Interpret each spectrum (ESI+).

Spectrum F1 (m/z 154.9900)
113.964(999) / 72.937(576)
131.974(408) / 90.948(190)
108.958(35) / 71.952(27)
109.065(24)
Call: Reads as inorganic or metal-containing ion. RT = 139 s

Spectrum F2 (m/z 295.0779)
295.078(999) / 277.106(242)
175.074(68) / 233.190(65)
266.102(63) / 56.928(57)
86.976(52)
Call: Best ion formula, uncertain: C12H16NaO7+. This ion alone may not settle the call. RT = 141 s

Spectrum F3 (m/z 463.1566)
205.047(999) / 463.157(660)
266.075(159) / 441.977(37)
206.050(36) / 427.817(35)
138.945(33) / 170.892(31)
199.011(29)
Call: Tentatively COc1cc(C(O)C(CO)Oc2c(OC)cc(C(O)C(O)CO)cc2OC)ccc1O (C21H28O10, [M+Na]+). RT = 141 s.
Peak formulas, by exact mass: 463.157 = C21H28NaO10+ precursor; 266.075 = C11H15NaO6+•; 205.047 = C9H10NaO4+
Structure candidates for C21H28O10 [M+Na]+, most likely first: COc1cc(C(O)C(CO)Oc2c(OC)cc(C(O)C(O)CO)cc2OC)ccc1O: 0.58; not listed: 0.42

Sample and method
Mass spectrometer: Q Exactive
Preparation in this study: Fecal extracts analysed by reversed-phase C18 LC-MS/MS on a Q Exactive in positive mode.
Run type: medium control
Dataset: ONR Primary - Rat - fecal
